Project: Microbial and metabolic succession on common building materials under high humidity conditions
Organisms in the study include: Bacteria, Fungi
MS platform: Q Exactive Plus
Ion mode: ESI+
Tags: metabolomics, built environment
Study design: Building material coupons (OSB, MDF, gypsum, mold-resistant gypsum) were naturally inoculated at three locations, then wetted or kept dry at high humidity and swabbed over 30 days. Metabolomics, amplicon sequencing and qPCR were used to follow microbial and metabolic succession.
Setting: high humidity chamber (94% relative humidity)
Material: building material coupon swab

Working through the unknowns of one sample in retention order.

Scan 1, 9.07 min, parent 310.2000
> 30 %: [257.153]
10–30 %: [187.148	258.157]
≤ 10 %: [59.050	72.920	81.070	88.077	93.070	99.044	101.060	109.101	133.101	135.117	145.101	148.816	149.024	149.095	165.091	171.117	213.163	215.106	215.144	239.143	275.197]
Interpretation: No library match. Formula candidates: C17H28NO4+ (score 0.68, explains 77%). If C17H28NO4+: fragment formulas: 257.153 C17H21O2+, 239.143 C17H19O+, 215.144 C15H19O+, 215.106 C14H15O2+, 187.148 C14H19+.

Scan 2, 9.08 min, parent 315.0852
> 30 %: [147.080 [C10H11O+]	153.018 [C7H5O4+]	199.075 [C13H11O2+]	227.070 [C14H11O3+ loss of C3H4O3]	255.065 [C15H11O4+ loss of C2H4O2]]
10–30 %: [91.055 [C7H7+ benzyl/tropylium]	149.023 [C8H5O3+]	269.190	273.075 [C15H13O5+ loss of C2H2O]]
≤ 10 %: [81.070	92.058	95.086	105.070	107.086	121.102	125.096	141.971	149.096	150.027	159.982	187.075 [C12H11O2+]	187.111	195.117	200.078	206.941	207.949	209.133	211.148	227.142	228.073	251.178	256.068	269.156	287.201	297.185	299.200]
Interpretation: [M+H]+ of C17H14O6, probably CC(=O)OC1C(=O)c2c(O)cc(O)cc2OC1c1ccccc1. Class: Flavonoids.
Structure candidates for C17H14O6 [M+H]+, most likely first: CC(=O)OC1C(=O)c2c(O)cc(O)cc2OC1c1ccccc1, p=84%; none of these, p=16%

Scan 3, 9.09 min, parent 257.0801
> 30 %: [131.049 [C9H7O+]	153.018 [C7H5O4+]	257.080 [C15H13O4+ precursor]]
10–30 %: [199.111]
≤ 10 %: [81.070	85.065	91.055	95.086	103.054 [C8H7+]	105.034 [C7H5O+]	107.049	123.080	132.052	145.101	151.038 [C8H7O3+]	154.022	157.101	163.075	171.028	171.116	173.059 [C11H9O2+ loss of C4H4O2]	173.096 [C12H13O+ loss of C3O3]	179.033	183.116	187.112	187.148	191.070	197.095	197.131	215.070 [C13H11O3+ loss of C2H2O]	215.106	215.142	239.110	239.142	240.113	242.129]
Interpretation: [M+H]+ of C15H12O4; best candidate, uncertain: Pinocembrin, O=C1CC(c2ccccc2)Oc2cc(O)cc(O)c21. Class: Flavonoids.
Structure candidates for C15H12O4 [M+H]+, most likely first: Pinocembrin, O=C1CC(c2ccccc2)Oc2cc(O)cc(O)c21, p=62%; Pinocembrin chalcone, O=C(C=Cc1ccccc1)c1c(O)cc(O)cc1O, p=8%; none of these, p=30%

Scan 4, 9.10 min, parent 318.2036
> 30 %: [109.101 [C8H13+]	255.173 [C18H23O+ loss of CH5NO2]]
10–30 %: [95.086 [C7H11+]	147.117 [C11H15+]	149.096 [C10H13O+]	159.117 [C12H15+]	208.939	211.147 [C16H19+]	253.195	256.178	271.206]
≤ 10 %: [81.070 [C6H9+]	113.060 [C6H9O2+]	119.086 [C9H11+]	121.101 [C9H13+]	123.081	125.096 [C8H13O+]	131.085 [C10H11+]	133.101 [C10H13+]	139.075 [C8H11O2+]	147.080 [C10H11O+]	155.085 [C12H11+]	159.080	161.980	163.076	163.112	173.096 [C12H13O+]	173.132 [C13H17+]	185.132	197.131 [C15H17+]	199.148 [C15H19+]	209.946	237.163 [C18H21+ loss of CH7NO3]	253.157 [C18H21O+ loss of CH7NO2]	254.198	255.143]
Interpretation: C19H28NO3+; most likely C19H24O3 as [M+NH4]+. No structure assigned.
Structure candidates for C19H24O3 [M+NH4]+, most likely first: Angustanoic acid G, CC(=O)c1ccc2c(c1)CCC1C(C)(C(=O)O)CCCC21C, p=22%; none of these, p=78%

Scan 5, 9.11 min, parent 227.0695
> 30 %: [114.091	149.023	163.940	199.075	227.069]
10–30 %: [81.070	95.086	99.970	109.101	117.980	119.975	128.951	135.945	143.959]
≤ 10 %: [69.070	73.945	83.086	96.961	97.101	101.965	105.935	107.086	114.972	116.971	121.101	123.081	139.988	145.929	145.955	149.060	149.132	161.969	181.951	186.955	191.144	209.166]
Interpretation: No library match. No confident formula. Precursor loses CO to 199.075, C6H6 to 149.023. Low-mass fragments fit 123.081 C8H11O+, 107.086 C8H11+, 83.086 C6H11+, 81.070 C6H9+, 69.070 C5H9+.

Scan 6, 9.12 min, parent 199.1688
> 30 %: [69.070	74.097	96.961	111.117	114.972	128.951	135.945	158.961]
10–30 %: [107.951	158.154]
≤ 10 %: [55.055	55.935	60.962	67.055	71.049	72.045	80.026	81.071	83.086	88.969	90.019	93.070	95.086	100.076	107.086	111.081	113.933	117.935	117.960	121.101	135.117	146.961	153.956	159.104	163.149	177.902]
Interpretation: C12H23O2+; most likely C12H22O2 as [M+H]+. No structure assigned. Much of the strong signal is not assigned to this ion.

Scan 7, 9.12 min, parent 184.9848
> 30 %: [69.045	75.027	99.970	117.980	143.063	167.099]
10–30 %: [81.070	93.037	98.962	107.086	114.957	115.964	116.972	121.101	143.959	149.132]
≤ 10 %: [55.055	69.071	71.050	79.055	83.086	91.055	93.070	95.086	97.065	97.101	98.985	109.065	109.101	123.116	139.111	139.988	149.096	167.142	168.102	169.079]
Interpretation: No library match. No confident formula.

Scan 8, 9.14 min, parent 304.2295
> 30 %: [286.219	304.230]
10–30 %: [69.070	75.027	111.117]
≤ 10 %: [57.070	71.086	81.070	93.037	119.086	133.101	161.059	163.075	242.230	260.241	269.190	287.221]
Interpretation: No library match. Formula candidates: C16H34NO2S+ (score 0.54, explains 81%). Top candidate: [M+H]+ of C16H33NO2S. If C16H34NO2S+: main product ions: 286.219 C16H32NOS+, 260.241 C15H34NS+, 111.117 C8H15+, 93.037 C3H9OS+, 75.027 C3H7S+, 69.070 C5H9+. Precursor loses H2O to 286.219.
